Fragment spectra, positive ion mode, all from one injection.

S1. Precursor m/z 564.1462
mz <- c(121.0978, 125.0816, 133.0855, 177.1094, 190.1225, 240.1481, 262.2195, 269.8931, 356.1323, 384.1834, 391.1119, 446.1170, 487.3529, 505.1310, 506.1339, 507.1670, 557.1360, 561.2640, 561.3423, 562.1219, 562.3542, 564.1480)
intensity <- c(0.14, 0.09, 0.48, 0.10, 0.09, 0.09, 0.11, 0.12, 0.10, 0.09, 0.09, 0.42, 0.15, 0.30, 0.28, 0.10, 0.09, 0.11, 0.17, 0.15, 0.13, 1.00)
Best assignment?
Fragments with one fitting formula: 125.0816 C5H9N4+. RT 4.6 min.

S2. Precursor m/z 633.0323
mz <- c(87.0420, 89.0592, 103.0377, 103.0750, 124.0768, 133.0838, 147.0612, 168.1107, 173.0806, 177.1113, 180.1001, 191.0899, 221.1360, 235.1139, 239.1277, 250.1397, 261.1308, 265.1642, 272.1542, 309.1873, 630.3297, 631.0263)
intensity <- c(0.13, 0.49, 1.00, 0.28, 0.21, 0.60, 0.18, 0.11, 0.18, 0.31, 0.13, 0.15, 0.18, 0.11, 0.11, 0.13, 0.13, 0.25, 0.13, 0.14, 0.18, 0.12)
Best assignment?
Fragments with one fitting formula: 103.0377 C4H7O3+, 89.0592 C4H9O2+. RT 4.1 min.

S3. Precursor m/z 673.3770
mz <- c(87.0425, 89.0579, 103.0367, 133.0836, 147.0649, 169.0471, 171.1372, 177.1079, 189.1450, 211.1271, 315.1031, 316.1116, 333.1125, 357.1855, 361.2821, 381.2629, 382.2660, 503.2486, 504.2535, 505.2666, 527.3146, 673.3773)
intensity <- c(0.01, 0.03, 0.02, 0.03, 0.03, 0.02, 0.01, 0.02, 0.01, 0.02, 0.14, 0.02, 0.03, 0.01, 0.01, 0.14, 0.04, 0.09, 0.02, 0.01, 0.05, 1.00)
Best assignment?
Tentatively Rha-Rha-C10-C10, CCCCCCCC(CC(=O)O)OC(=O)CC(CCCCCCC)OC1OC(C)C(O)C(O)C1OC1OC(C)C(O)C(O)C1O or a related isomer (C32H58O13, [M+Na]+). Class: Fatty Acyls. RT 6.0 min.
Possible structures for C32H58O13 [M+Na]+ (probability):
Rha-Rha-C10-C10, CCCCCCCC(CC(=O)O)OC(=O)CC(CCCCCCC)OC1OC(C)C(O)C(O)C1OC1OC(C)C(O)C(O)C1O: 62%
CCCCCCCC(CC(=O)O)OC(=O)CC(CCCCCCC)OC1OC(C)C(O)C(OC2OC(C)C(O)C(O)C2O)C1O: 6%
CCCCCCCC(CC(=O)O)OC(=O)CC(CCCCCCC)OC1(OC2OC(C)C(O)C(O)C2O)COC(C)C(O)C1O: 5%
CCCCCC(C)C(CC(=O)O)OC(=O)CC(OC1OC(C)C(O)C(O)C1OC1OC(C)C(O)C(O)C1O)C(C)CCCCC: 4%
other: 23%
Fragment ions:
m/z 147.0649 C6H11O4+
m/z 169.0471 C6H10NaO4+
m/z 171.1372 C10H19O2+
m/z 315.1031 C12H20NaO8+
m/z 333.1125 C21H17O4+
m/z 381.2629 C22H37O5+
m/z 503.2486 C24H39O11+
m/z 527.3146 C26H48NaO9+
m/z 673.3773 C32H58NaO13+ precursor

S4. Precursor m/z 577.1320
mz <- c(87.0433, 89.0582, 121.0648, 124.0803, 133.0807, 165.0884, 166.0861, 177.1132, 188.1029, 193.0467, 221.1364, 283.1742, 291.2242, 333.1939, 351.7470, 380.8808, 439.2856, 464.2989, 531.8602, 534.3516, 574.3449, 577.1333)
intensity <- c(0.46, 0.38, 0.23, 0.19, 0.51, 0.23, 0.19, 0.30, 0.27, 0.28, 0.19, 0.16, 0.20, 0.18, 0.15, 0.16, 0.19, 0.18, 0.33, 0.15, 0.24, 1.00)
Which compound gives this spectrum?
Best ion formula, uncertain: C28H26NaO12+. Much of the strong signal is not assigned to this ion. RT 6.0 min.

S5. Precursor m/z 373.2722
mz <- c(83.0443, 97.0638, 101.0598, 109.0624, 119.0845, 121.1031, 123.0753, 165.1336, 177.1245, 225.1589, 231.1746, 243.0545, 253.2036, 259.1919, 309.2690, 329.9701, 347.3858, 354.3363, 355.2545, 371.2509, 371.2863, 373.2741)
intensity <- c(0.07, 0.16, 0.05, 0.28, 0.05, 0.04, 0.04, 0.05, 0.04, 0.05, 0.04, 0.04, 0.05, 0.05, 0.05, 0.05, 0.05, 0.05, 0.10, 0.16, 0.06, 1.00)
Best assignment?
Best ion formula, uncertain: C24H37O3+. RT 6.0 min.

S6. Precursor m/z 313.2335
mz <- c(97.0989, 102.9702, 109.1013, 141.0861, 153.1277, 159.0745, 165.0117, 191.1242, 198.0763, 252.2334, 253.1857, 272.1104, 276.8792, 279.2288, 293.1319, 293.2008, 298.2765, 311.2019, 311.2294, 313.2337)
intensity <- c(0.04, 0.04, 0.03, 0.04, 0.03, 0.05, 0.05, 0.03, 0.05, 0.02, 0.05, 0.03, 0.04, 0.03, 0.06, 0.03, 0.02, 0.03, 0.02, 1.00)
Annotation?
Best ion formula, uncertain: C16H34NaO4+. This ion alone may not settle the call. RT 5.9 min.

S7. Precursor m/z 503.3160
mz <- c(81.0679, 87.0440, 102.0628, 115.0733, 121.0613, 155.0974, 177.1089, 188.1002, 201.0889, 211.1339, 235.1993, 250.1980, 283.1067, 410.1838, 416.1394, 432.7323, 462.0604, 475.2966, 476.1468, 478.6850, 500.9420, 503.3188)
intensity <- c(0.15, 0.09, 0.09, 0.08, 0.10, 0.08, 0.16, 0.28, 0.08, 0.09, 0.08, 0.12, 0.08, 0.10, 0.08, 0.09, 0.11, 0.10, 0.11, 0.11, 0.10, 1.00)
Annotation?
Fragments with one fitting formula: 87.0440 C4H7O2+. RT 4.5 min.

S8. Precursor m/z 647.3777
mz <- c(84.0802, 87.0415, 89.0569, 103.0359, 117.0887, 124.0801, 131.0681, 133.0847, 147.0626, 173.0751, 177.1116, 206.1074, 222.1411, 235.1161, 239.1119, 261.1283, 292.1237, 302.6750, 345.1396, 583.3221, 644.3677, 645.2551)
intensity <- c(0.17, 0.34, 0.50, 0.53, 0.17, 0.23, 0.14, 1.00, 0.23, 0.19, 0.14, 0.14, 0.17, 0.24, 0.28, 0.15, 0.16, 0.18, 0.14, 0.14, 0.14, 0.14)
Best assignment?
Fragments with one fitting formula: 84.0802 C5H10N+. RT 4.1 min.

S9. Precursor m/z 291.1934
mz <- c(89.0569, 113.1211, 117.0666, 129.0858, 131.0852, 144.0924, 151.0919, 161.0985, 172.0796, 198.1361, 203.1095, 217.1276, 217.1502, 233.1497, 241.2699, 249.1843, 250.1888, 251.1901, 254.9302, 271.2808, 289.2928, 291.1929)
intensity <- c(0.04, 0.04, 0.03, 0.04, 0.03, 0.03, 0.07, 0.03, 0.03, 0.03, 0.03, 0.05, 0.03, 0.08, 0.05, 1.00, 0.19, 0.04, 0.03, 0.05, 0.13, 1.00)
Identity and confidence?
Composition C18H27O3+; not identified further. This scan alone may not settle the call. RT 5.7 min.
Possible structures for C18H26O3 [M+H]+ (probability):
Octinoxate, CCCCC(CC)COC(=O)C=Cc1ccc(OC)cc1: 21%
COc1cc(C)c(OC(C)=O)c2c1C(C)CCC2C(C)C: 3%
other: 76%
Fragment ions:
m/z 249.1843 C16H25O2+ (loss of C2H2O)
m/z 291.1929 C18H27O3+ precursor

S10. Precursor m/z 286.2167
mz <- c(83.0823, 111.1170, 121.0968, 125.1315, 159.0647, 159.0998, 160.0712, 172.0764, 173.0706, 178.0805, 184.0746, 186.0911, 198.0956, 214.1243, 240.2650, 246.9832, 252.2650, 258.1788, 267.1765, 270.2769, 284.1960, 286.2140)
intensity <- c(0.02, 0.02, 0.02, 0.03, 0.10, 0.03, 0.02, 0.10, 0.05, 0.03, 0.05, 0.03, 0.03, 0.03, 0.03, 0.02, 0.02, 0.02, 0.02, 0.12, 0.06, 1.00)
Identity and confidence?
Fragments with one fitting formula: 125.1315 C9H17+, 111.1170 C8H15+. RT 5.7 min.

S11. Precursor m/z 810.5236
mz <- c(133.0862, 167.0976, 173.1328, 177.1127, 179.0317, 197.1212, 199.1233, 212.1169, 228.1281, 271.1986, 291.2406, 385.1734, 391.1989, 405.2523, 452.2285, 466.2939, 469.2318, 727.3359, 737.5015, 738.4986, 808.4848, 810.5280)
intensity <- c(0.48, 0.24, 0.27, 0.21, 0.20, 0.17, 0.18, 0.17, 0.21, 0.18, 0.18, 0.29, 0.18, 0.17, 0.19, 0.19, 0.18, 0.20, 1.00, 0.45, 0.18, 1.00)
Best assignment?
Fragments with one fitting formula: 173.1328 C13H17+, 133.0862 C6H13O3+. RT 5.8 min.

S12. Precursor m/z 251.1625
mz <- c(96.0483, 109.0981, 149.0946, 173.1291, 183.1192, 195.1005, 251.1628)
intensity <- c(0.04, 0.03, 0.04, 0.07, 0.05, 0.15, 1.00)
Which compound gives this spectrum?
Best ion formula, uncertain: C15H23O3+. This scan alone may not settle the call. RT 5.3 min.

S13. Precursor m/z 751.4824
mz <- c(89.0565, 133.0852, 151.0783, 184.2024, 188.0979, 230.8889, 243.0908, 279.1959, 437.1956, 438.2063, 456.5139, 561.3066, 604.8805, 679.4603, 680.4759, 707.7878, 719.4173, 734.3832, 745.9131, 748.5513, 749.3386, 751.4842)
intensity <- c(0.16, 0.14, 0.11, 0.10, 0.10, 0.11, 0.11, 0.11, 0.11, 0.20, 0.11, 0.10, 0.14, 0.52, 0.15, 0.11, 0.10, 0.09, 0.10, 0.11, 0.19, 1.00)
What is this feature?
Best ion formula, uncertain: C36H72NaO14+. This ion alone may not settle the call. RT 5.6 min.

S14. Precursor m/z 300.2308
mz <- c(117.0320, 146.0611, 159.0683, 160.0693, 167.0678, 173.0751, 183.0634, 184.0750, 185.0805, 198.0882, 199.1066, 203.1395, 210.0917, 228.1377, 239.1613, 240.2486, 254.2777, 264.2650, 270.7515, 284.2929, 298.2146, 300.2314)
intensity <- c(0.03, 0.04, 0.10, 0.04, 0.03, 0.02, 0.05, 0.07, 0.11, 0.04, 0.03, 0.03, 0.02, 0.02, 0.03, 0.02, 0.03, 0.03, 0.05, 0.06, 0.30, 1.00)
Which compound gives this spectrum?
Composition C20H30NO+; not identified further. This scan alone may not settle the call. RT 6.1 min.

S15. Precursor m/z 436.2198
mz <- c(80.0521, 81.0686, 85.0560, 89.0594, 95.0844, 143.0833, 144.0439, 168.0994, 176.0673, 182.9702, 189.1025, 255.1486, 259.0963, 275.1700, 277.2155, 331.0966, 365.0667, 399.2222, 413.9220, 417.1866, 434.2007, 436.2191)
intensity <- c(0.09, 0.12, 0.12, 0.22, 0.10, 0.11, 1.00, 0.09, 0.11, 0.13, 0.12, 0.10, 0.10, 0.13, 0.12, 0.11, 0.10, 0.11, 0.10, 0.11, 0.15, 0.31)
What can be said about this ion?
Best ion formula, uncertain: C23H31N3NaO4+. RT 4.1 min.
Fragment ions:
m/z 95.0844 C7H11+
m/z 144.0439 C9H6NO+
m/z 168.0994 C7H15NNaO2+
m/z 189.1025 C11H13N2O+
m/z 255.1486 C16H19N2O+
m/z 259.0963 C15H15O4+
m/z 277.2155 C18H29O2+
m/z 436.2191 C23H31N3NaO4+ precursor

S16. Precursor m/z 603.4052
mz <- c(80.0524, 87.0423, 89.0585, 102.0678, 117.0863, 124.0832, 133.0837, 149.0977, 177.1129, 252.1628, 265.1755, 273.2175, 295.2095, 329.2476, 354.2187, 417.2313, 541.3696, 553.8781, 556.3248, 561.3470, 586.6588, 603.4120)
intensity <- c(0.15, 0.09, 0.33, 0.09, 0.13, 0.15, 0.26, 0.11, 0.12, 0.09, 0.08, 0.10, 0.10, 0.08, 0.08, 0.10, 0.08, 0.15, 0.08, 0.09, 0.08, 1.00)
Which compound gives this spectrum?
Fragments with one fitting formula: 89.0585 C4H9O2+. RT 6.0 min.

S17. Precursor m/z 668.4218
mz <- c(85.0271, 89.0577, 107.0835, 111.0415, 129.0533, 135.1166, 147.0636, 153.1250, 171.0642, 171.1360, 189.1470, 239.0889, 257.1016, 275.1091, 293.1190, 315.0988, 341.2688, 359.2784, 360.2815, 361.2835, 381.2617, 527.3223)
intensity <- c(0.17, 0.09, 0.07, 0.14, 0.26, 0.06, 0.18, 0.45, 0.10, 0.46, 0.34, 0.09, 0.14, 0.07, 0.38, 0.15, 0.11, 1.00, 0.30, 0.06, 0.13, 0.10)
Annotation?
Best ion formula, uncertain: C32H62NO13+. This scan alone may not settle the call. RT 6.0 min.
Fragment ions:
m/z 129.0533 C6H9O3+
m/z 135.1166 C10H15+
m/z 171.0642 C8H11O4+
m/z 189.1470 C10H21O3+
m/z 257.1016 C12H17O6+
m/z 293.1190 C22H15N+•
m/z 341.2688 C20H37O4+
m/z 359.2784 C20H39O5+

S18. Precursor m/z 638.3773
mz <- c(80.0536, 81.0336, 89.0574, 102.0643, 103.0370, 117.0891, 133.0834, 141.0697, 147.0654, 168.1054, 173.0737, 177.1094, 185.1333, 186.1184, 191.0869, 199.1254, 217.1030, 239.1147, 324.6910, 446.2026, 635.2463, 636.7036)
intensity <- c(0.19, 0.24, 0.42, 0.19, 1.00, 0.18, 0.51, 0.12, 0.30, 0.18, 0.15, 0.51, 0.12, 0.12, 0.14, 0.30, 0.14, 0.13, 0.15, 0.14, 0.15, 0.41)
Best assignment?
Fragments with one fitting formula: 141.0697 C11H9+, 81.0336 C5H5O+. RT 4.1 min.

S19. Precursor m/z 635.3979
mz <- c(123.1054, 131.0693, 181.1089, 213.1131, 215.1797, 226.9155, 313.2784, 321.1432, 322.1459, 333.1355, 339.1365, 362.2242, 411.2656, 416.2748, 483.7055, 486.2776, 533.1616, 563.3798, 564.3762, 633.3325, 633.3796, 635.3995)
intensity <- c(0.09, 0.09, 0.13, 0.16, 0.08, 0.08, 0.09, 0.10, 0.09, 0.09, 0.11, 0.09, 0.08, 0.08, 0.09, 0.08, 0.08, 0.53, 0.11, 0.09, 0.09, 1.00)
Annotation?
No annotation. RT 5.1 min.

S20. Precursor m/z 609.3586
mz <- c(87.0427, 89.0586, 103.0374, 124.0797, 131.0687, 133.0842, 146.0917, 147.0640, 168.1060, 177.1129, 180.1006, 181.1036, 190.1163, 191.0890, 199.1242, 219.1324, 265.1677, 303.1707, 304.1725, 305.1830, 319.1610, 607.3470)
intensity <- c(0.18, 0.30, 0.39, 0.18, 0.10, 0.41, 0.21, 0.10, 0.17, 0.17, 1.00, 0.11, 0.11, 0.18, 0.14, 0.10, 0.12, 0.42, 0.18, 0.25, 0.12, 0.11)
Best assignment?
Fragments with one fitting formula: 146.0917 C5H12N3O2+, 89.0586 C4H9O2+. RT 4.0 min.

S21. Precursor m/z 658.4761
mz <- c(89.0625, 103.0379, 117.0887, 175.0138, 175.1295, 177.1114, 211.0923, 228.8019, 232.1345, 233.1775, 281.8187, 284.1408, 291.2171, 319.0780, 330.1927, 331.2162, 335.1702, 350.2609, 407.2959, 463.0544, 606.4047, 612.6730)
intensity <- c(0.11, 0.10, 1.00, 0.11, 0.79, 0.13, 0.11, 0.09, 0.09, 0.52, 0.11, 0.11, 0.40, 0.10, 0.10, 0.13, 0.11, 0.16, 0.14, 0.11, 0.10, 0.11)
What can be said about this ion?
Fragments with one fitting formula: 103.0379 C4H7O3+. RT 5.4 min.

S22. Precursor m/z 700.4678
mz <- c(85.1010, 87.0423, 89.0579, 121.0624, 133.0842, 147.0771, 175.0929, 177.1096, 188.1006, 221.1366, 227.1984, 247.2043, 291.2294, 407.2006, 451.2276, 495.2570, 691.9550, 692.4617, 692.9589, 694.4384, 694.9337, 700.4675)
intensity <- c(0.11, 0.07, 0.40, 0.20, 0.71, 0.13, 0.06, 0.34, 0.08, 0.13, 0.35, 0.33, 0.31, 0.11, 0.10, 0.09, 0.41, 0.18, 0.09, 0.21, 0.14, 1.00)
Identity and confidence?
Fragments with one fitting formula: 85.1010 C6H13+. RT 6.3 min.

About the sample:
Sample origin: Homo sapiens
Mass spectrometer: maXis
Study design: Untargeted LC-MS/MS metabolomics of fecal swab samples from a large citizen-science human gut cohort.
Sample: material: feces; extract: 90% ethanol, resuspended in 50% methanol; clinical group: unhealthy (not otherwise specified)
Project: AmericanGut3K dataset
